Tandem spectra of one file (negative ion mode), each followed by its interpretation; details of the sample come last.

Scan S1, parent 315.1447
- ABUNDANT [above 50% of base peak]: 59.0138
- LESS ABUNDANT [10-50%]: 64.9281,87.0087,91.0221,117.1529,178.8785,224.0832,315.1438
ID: Ion formula C15H23O7-; adduct and structure open. A better scan would help confirm this. Confidence 0.93. The spectrum may be mixed. RT = 12.6 min CE 30.
Fragment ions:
- 59.0138 C2H3O2-
- 87.0087 C3H3O3-
- 224.0832 C15H12O2-•
- 315.1438 C15H23O7- precursor

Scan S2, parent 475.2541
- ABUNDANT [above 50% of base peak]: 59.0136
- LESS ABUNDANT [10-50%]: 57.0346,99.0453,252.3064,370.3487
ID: Tentative composition C23H39O10-. Confidence 0.75. The spectrum may be mixed. RT = 12.5 min CE 30.
Fragment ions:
- 57.0346 C3H5O-
- 59.0136 C2H3O2-
- 99.0453 C5H7O2-

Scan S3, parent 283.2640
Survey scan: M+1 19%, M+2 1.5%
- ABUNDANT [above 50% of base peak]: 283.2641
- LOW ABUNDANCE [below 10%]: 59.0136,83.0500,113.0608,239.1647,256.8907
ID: Tentative composition C18H35O2-. May be an in-source fragment. Confidence 0.76. RT = 12.5 min CE 30.
Fragment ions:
- 59.0136 C2H3O2-
- 83.0500 C5H7O-
- 113.0608 C6H9O2-
- 283.2641 C18H35O2- precursor

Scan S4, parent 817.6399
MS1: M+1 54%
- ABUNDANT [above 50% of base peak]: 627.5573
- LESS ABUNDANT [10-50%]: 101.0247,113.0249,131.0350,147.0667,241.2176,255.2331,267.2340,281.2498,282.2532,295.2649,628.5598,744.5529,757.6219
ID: Unknown. RT = 12.6 min CE 30.

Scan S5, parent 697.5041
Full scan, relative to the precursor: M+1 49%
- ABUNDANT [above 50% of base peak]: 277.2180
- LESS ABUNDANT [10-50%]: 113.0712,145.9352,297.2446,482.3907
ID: Tentative composition C43H69O7-. RT = 12.5 min CE 30.

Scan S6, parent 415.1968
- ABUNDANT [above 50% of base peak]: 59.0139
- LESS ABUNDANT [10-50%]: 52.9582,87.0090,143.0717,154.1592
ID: Tentative composition C20H31O9-. Confidence 0.71. The spectrum may be mixed. RT = 12.5 min CE 30.
Fragment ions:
- 59.0139 C2H3O2-
- 87.0090 C3H3O3-
- 143.0717 C7H11O3-

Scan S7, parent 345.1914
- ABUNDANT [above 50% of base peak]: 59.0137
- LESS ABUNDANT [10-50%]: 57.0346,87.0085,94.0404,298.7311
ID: Tentative composition C17H29O7-. Confidence 0.72. The spectrum may be mixed. RT = 12.5 min CE 30.
Fragment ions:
- 57.0346 C3H5O-
- 59.0137 C2H3O2-
- 87.0085 C3H3O3-

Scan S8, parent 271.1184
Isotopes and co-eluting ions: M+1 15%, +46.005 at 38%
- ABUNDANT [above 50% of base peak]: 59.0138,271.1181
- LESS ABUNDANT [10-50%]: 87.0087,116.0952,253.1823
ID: Tentative composition C13H19O6-. Confidence 0.60. RT = 12.5 min CE 30.
Fragment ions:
- 59.0138 C2H3O2-
- 87.0087 C3H3O3-
- 271.1181 C13H19O6- precursor

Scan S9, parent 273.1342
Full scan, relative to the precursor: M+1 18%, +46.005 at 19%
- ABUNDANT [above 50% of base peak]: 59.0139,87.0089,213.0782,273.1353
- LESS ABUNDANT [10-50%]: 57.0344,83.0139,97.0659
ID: Ion formula C13H21O6-; adduct and structure open. Confidence 1.00. RT = 12.6 min CE 30.
Fragment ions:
- 57.0344 C3H5O-
- 59.0139 C2H3O2-
- 83.0139 C4H3O2-
- 87.0089 C3H3O3-
- 97.0659 C6H9O-
- 273.1353 C13H21O6- precursor

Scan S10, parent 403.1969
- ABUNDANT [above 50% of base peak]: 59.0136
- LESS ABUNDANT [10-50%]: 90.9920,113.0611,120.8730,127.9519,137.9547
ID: Tentative composition C19H31O9-. Confidence 0.59. The spectrum may be mixed. RT = 12.5 min CE 30.
Fragment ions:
- 59.0136 C2H3O2-
- 113.0611 C6H9O2-

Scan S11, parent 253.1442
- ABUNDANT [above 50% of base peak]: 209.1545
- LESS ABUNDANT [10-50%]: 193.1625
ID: Ion C14H21O4-, likely [M-H]- of C14H22O4; structure open. A better scan would help confirm this. Confidence 0.73. The spectrum may be mixed. RT = 12.6 min CE 30.
Possible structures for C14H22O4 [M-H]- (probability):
- C=C1C(=O)OC(CCCCCCCC)C1C(=O)O 23%
- 4-methyl-2-octyl-5-oxo-2H-furan-3-carboxylic acid, CCCCCCCCC1OC(=O)C(C)=C1C(=O)O 4%
- something else 73%
Fragment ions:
- 209.1545 C13H21O2- loss of CO2

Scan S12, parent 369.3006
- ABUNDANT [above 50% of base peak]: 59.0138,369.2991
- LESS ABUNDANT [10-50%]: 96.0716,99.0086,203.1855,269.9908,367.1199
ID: Tentative composition C22H41O4-. The spectrum may be mixed. RT = 12.6 min CE 30.

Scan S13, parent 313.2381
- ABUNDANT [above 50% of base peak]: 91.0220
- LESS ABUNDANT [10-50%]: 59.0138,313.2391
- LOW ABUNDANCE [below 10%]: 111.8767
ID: Ion formula C18H33O4-; adduct and structure open. A better scan would help confirm this. Some main peaks are unassigned, so the spectrum may be mixed. The spectrum may be mixed. RT = 12.6 min CE 30.

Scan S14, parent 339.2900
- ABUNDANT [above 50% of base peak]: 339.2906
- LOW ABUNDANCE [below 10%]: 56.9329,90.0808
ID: Ion formula C21H39O3-; adduct and structure open. A better scan would help confirm this. The spectrum may be mixed. RT = 12.6 min CE 30.

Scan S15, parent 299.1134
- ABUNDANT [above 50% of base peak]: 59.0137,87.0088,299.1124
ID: Ion formula C14H19O7-; adduct and structure open. A better scan would help confirm this. Confidence 0.96. The spectrum may be mixed. RT = 12.5 min CE 30.
Fragment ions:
- 59.0137 C2H3O2-
- 87.0088 C3H3O3-
- 299.1124 C14H19O7- precursor

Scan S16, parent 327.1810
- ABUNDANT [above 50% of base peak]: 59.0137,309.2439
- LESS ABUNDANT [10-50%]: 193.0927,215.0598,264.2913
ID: Tentative composition C17H27O6-. A better scan would help confirm this. The spectrum may be mixed. RT = 12.5 min CE 30.

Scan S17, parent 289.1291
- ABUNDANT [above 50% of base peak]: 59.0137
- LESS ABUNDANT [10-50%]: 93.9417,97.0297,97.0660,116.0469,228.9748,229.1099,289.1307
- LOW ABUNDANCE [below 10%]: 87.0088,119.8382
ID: Tentative composition C13H21O7-. Confidence 0.80. The spectrum may be mixed. RT = 12.6 min CE 30.
Fragment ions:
- 59.0137 C2H3O2-
- 87.0088 C3H3O3-
- 97.0297 C5H5O2-
- 97.0660 C6H9O-
- 289.1307 C13H21O7- precursor

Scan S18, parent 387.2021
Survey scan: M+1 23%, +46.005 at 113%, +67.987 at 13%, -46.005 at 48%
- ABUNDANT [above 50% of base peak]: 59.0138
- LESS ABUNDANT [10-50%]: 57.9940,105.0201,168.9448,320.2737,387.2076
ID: Tentative composition C19H31O8-. Confidence 0.85. RT = 12.6 min CE 30.
Fragment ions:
- 59.0138 C2H3O2-
- 105.0201 C3H5O4-

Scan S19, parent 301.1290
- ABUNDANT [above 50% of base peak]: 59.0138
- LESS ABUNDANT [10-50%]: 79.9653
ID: Ion formula C14H21O7-; adduct and structure open. A better scan would help confirm this. Confidence 0.96. The spectrum may be mixed. RT = 12.5 min CE 30.
Fragment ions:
- 59.0138 C2H3O2-

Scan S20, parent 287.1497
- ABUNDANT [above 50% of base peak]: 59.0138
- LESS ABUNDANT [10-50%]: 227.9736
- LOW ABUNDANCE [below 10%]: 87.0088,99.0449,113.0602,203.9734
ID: Tentative composition C14H23O6-. Confidence 0.57. The spectrum may be mixed. RT = 12.5 min CE 30.
Fragment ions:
- 59.0138 C2H3O2-
- 87.0088 C3H3O3-
- 99.0449 C5H7O2-
- 113.0602 C6H9O2-

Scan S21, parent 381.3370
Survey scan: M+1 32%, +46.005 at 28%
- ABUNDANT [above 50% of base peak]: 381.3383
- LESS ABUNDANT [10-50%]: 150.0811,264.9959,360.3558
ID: Tentative composition C24H45O3-. A better scan would help confirm this. RT = 12.5 min CE 30.

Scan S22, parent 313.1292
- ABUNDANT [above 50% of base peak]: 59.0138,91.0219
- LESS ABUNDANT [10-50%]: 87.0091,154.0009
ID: Tentative composition C15H21O7-. This ion alone may not settle the call. The spectrum may be mixed. RT = 12.6 min CE 30.

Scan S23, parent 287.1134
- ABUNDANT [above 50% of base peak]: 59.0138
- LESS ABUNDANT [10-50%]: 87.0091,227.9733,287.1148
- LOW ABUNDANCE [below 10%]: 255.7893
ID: Tentative composition C13H19O7-. Confidence 0.56. The spectrum may be mixed. RT = 12.6 min CE 30.
Fragment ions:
- 59.0138 C2H3O2-
- 87.0091 C3H3O3-
- 287.1148 C13H19O7- precursor

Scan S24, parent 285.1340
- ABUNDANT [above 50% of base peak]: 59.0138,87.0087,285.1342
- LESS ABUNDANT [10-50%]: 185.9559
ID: Ion C14H21O6-, likely [M-H]- of C14H22O6; structure open. Confidence 0.71. The spectrum may be mixed. RT = 12.5 min CE 30.
Possible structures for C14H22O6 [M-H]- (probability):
- 2-(3,7-dimethylocta-2,6-dienoxy)-3-hydroxybutanedioic acid, CC(C)=CCCC(C)=CCOC(C(=O)O)C(O)C(=O)O 18%
- something else 82%
Fragment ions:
- 59.0138 C2H3O2-
- 87.0087 C3H3O3-
- 285.1342 C14H21O6- precursor

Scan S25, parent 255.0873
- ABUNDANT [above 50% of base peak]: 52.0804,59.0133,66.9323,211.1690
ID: Tentative composition C12H15O6-. The spectrum may be mixed. RT = 12.6 min CE 30.

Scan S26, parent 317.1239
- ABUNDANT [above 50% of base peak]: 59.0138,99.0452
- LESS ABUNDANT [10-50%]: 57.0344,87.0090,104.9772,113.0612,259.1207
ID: Tentative composition C14H21O8-. Confidence 0.57. The spectrum may be mixed. RT = 12.5 min CE 30.
Fragment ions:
- 57.0344 C3H5O-
- 59.0138 C2H3O2-
- 87.0090 C3H3O3-
- 99.0452 C5H7O2-
- 113.0612 C6H9O2-

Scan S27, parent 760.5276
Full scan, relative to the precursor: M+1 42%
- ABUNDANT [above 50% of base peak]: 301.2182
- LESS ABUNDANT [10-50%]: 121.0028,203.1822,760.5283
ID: Likely the lipid PC O-36:7 (C44H76NO7P, [M-H]-). Confidence 0.72. RT = 12.6 min CE 30.

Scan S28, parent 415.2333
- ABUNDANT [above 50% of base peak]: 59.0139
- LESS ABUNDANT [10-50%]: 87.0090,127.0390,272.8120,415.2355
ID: Tentative composition C21H35O8-. Confidence 0.90. The spectrum may be mixed. RT = 12.6 min CE 30.
Fragment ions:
- 59.0139 C2H3O2-
- 87.0090 C3H3O3-
- 415.2355 C21H35O8- precursor

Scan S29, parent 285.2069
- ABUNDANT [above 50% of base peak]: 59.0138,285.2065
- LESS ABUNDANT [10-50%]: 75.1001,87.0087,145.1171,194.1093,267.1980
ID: Ion formula C16H29O4-; adduct and structure open. A better scan would help confirm this. The spectrum may be mixed. RT = 12.5 min CE 30.

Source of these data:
Species: Caenorhabditis elegans
MS platform: Thermo Orbitrap ID-X Tribrid
Preparation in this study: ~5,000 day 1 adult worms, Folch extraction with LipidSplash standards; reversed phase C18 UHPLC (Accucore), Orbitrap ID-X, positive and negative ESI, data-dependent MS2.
Method: negative mode lipidomics, C18
Time: day 1 adult
Genotype: wild type
Material: whole worms (day 1 adults)
Medium: NGM plates with OP50, 51 mM NaCl
Data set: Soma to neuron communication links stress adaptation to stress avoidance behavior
